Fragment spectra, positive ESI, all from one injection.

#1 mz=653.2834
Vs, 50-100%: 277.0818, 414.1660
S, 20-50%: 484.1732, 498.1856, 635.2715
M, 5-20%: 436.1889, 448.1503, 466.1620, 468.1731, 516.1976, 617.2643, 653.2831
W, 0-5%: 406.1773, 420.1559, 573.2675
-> Best ion formula, uncertain: C33H41N4O10+. This ion alone may not settle the call. Retention 5.6 min.
Peak formulas, by exact mass: m/z 653.2831 C33H41N4O10+ (precursor) | m/z 635.2715 C33H39N4O9+ (H2O lost) | m/z 617.2643 C33H37N4O8+ (2 H2O lost) | m/z 516.1976 C25H30N3O9+ | m/z 498.1856 C25H28N3O8+ | m/z 484.1732 C24H26N3O8+ | m/z 466.1620 C24H24N3O7+ | m/z 448.1503 C24H22N3O6+ | m/z 420.1559 C23H22N3O5+ | m/z 414.1660 C21H24N3O6+ | m/z 406.1773 C23H24N3O4+ | m/z 277.0818 C13H13N2O5+

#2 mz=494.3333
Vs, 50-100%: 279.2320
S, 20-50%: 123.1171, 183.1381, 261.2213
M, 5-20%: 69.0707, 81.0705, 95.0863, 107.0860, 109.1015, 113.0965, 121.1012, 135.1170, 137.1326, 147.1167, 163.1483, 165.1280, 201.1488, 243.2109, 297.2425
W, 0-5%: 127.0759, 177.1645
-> Best ion formula, uncertain: C24H48NO9+. A better scan would help confirm this. Retention 5.6 min.
Peak formulas, by exact mass: m/z 297.2425 C18H33O3+ | m/z 261.2213 C18H29O+ | m/z 243.2109 C18H27+ | m/z 201.1488 C11H21O3+ | m/z 183.1381 C11H19O2+ | m/z 177.1645 C13H21+ | m/z 165.1280 C11H17O+ | m/z 163.1483 C12H19+ | m/z 147.1167 C11H15+ | m/z 137.1326 C10H17+ | m/z 135.1170 C10H15+ | m/z 127.0759 C7H11O2+ | m/z 123.1171 C9H15+ | m/z 121.1012 C9H13+ | m/z 113.0965 C7H13O+ | m/z 109.1015 C8H13+ | m/z 107.0860 C8H11+ | m/z 95.0863 C7H11+ | m/z 81.0705 C6H9+ | m/z 69.0707 C5H9+

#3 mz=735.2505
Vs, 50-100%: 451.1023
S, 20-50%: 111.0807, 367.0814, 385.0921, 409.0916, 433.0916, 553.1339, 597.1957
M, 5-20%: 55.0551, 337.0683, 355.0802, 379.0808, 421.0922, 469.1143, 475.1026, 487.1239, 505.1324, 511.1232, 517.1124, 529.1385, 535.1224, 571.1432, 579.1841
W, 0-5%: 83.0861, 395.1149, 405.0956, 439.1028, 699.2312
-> Low-mass fragments fit 111.0807 C7H11O+, 55.0551 C4H7+. Retention 5.6 min.

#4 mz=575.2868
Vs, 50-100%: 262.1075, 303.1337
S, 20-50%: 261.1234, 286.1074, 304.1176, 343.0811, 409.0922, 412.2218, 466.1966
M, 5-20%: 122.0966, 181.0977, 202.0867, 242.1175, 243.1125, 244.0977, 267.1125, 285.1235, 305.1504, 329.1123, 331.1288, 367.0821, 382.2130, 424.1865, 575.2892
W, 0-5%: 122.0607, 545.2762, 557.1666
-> Best ion formula, uncertain: C29H44NaO10+. A better scan would help confirm this. Retention 5.5 min.

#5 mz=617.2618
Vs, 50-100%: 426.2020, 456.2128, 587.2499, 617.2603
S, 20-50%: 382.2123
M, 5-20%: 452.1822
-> Best ion formula, uncertain: C33H37N4O8+. This ion alone may not settle the call. Retention 5.7 min.
Peak formulas, by exact mass: m/z 617.2603 C33H37N4O8+ (precursor) | m/z 587.2499 C32H35N4O7+ (CH2O lost) | m/z 456.2128 C24H30N3O6+ | m/z 452.1822 C24H26N3O6+ | m/z 426.2020 C23H28N3O5+ | m/z 382.2123 C22H28N3O3+

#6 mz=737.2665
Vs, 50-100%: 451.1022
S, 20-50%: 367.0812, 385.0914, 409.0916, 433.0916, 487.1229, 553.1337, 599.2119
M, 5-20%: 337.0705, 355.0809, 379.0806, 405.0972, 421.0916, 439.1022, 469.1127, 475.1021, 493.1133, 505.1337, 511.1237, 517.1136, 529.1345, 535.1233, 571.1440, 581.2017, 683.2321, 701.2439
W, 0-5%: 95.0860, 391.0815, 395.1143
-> Ranked ion formulas (unconfirmed): C36H41N4O13+, score 0.11. Retention 5.7 min.

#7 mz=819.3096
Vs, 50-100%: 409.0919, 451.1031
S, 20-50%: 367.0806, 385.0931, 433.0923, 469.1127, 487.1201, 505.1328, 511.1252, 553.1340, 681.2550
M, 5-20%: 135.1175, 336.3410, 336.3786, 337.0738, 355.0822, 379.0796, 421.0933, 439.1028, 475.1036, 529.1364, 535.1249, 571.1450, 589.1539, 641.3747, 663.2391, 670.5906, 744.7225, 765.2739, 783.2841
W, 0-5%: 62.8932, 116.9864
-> Best ion formula, uncertain: C41H47N4O14+. This ion alone may not settle the call. Retention 5.7 min.
Peak formulas, by exact mass: m/z 783.2841 C41H43N4O12+ (2 H2O lost) | m/z 663.2391 C31H39N2O14+ | m/z 535.1249 C28H23O11+ | m/z 487.1201 C19H23N2O13+ | m/z 475.1036 C26H19O9+ | m/z 367.0806 C20H15O7+ | m/z 135.1175 C10H15+

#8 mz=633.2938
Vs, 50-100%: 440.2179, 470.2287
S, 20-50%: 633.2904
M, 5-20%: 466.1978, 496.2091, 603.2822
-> Ranked ion formulas (unconfirmed): C33H45O12+, score 0.16. Mass differences fit CH2O to 603.2822. Retention 5.5 min.

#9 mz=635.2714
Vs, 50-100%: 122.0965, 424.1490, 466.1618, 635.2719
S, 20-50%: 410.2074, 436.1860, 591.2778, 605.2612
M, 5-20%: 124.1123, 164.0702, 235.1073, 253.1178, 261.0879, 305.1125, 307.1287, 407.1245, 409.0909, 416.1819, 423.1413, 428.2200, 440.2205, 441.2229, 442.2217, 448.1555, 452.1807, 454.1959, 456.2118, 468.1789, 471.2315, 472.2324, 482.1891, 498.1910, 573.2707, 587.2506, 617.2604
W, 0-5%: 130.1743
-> Best ion formula, uncertain: C33H39N4O9+. A better scan would help confirm this. Retention 5.5 min.
Peak formulas, by exact mass: m/z 635.2719 C33H39N4O9+ (precursor) | m/z 617.2604 C33H37N4O8+ (H2O lost) | m/z 605.2612 C32H37N4O8+ (CH2O lost) | m/z 587.2506 C32H35N4O7+ (CH4O2 lost) | m/z 573.2707 C32H37N4O6+ (CH2O3 lost) | m/z 498.1910 C30H28NO6+ | m/z 472.2324 C26H34NO7+ | m/z 471.2315 C32H29N3O+• | m/z 466.1618 C24H24N3O7+ | m/z 456.2118 C24H30N3O6+ | m/z 454.1959 C24H28N3O6+ | m/z 452.1807 C24H26N3O6+ | m/z 442.2217 C25H32NO6+ | m/z 441.2229 C21H33N2O8+ | m/z 436.1860 C24H26N3O5+ | m/z 424.1490 C22H22N3O6+ | m/z 423.1413 C19H23N2O9+ | m/z 416.1819 C21H26N3O6+ | m/z 410.2074 C23H28N3O4+ | m/z 407.1245 C22H19N2O6+ | m/z 307.1287 C15H19N2O5+ | m/z 305.1125 C15H17N2O5+ | m/z 261.0879 C13H13N2O4+ | m/z 253.1178 C12H17N2O4+ | m/z 235.1073 C12H15N2O3+ | m/z 164.0702 C9H10NO2+ | m/z 124.1123 C8H14N+ | m/z 122.0965 C8H12N+

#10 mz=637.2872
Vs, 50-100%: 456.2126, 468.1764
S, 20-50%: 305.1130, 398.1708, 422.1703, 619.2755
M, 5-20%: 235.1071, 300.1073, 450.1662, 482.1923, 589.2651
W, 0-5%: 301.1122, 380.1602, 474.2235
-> C33H41N4O9+; most likely C33H40N4O9 as [M+H]+. No structure assigned. Class: Tetrapyrroles and derivatives. A better scan would help confirm this. Retention 5.5 min.
Peak formulas, by exact mass: m/z 619.2755 C33H39N4O8+ (H2O lost) | m/z 589.2651 C32H37N4O7+ (CH4O2 lost) | m/z 482.1923 C25H28N3O7+ | m/z 474.2235 C24H32N3O7+ | m/z 468.1764 C24H26N3O7+ | m/z 456.2126 C24H30N3O6+ | m/z 450.1662 C24H24N3O6+ | m/z 422.1703 C23H24N3O5+ | m/z 398.1708 C21H24N3O5+ | m/z 380.1602 C21H22N3O4+ | m/z 305.1130 C15H17N2O5+ | m/z 300.1073 C13H18NO7+ | m/z 235.1071 C12H15N2O3+

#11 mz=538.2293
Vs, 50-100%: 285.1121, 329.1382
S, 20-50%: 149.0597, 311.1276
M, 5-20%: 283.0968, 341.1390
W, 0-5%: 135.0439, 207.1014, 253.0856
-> Tentatively COc1cc(CCCO)cc2c1OC(c1ccc3c(c1)OCO3)C2COC1OC(CO)C(O)C(O)C1O or a related isomer (C26H32O11, [M+NH4]+). Class: 2-arylbenzofuran flavonoids. Retention 5.4 min.
Peak formulas, by exact mass: m/z 341.1390 C20H21O5+ | m/z 329.1382 C19H21O5+ | m/z 311.1276 C19H19O4+ | m/z 285.1121 C17H17O4+ | m/z 283.0968 C17H15O4+ | m/z 253.0856 C16H13O3+ | m/z 207.1014 C12H15O3+ | m/z 149.0597 C9H9O2+ | m/z 135.0439 C8H7O2+
Structure candidates for C26H32O11 [M+NH4]+, most likely first: 0.32 COc1cc(CCCO)cc2c1OC(c1ccc3c(c1)OCO3)C2COC1OC(CO)C(O)C(O)C1O | 0.68 none of these

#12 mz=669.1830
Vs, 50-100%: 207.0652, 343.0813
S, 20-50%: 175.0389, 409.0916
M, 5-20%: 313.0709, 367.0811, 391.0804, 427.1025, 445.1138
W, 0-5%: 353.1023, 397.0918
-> C33H33O15+; most likely C33H32O15 as [M+H]+. No structure assigned. Retention 5.8 min.
Peak formulas, by exact mass: m/z 445.1138 C22H21O10+ | m/z 427.1025 C22H19O9+ | m/z 409.0916 C22H17O8+ | m/z 397.0918 C21H17O8+ | m/z 391.0804 C22H15O7+ | m/z 367.0811 C20H15O7+ | m/z 353.1023 C20H17O6+ | m/z 343.0813 C18H15O7+ | m/z 313.0709 C17H13O6+ | m/z 207.0652 C11H11O4+ | m/z 175.0389 C10H7O3+
Structure candidates for C33H32O15 [M+H]+, most likely first: 0.04 COc1cc(C=CC(=O)OC2C(c3c(O)c(OC)c(O)c4c(=O)cc(-c5ccc(O)cc5)oc34)OC(CO)C(O)C2O)cc(OC)c1O (in silico) | 0.04 COc1cc(C=CC(=O)OCC2OC(c3c(O)c(OC)c(O)c4c(=O)cc(-c5ccc(O)cc5)oc34)C(O)C(O)C2O)cc(OC)c1O (in silico) | 0.03 COc1cc(-c2cc(=O)c3c(O)cc(O)c(C4OC(CO)C(O)C(O)C4OC(=O)C=Cc4cc(OC)c(O)c(OC)c4)c3o2)ccc1O (in silico) | 0.89 none of these

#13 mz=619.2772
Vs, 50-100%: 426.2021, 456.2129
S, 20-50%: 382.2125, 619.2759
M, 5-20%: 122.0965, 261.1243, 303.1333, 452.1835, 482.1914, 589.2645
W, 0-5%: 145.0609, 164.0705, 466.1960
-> C33H39N4O8+; most likely C33H38N4O8 as [M+H]+. No structure assigned. A better scan would help confirm this. Retention 5.5 min.
Peak formulas, by exact mass: m/z 619.2759 C33H39N4O8+ (precursor) | m/z 589.2645 C32H37N4O7+ (CH2O lost) | m/z 482.1914 C25H28N3O7+ | m/z 466.1960 C25H28N3O6+ | m/z 456.2129 C24H30N3O6+ | m/z 426.2021 C23H28N3O5+ | m/z 382.2125 C22H28N3O3+ | m/z 303.1333 C16H19N2O4+ | m/z 261.1243 C14H17N2O3+ | m/z 164.0705 C9H10NO2+ | m/z 145.0609 C5H9N2O3+ | m/z 122.0965 C8H12N+

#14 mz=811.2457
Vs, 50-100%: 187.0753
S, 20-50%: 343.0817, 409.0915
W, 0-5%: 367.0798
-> Best ion formula, uncertain: C40H43O18+. This ion alone may not settle the call. Retention 5.3 min.
Peak formulas, by exact mass: m/z 409.0915 C22H17O8+ | m/z 367.0798 C20H15O7+ | m/z 343.0817 C18H15O7+ | m/z 187.0753 C12H11O2+

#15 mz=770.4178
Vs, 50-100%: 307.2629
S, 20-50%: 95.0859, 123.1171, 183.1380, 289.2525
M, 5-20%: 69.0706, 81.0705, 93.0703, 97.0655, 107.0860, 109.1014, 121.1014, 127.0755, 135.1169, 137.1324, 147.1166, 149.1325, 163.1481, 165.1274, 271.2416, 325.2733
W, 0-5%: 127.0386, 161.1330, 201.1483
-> Low-mass fragments fit 163.1481 C12H19+, 149.1325 C11H17+, 147.1166 C11H15+, 137.1324 C10H17+, 135.1169 C10H15+, 127.0755 C7H11O2+, 123.1171 C9H15+, 121.1014 C9H13+, 109.1014 C8H13+, 107.0860 C8H11+, 97.0655 C6H9O+, 95.0859 C7H11+, 93.0703 C7H9+, 81.0705 C6H9+, 69.0706 C5H9+. Retention 5.4 min.

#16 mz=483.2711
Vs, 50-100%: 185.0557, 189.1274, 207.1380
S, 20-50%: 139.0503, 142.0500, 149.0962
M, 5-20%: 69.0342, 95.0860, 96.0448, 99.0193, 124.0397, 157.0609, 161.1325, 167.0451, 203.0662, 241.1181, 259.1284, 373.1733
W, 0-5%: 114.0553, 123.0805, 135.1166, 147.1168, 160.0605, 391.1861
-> Best ion formula, uncertain: C27H40NaO6+. This ion alone may not settle the call. Retention 5.8 min.

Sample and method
Species: Welwitschia mirabilis
Instrument: Orbitrap Fusion
Sample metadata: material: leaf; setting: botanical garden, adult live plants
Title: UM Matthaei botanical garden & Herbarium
Keywords: Plant peptides
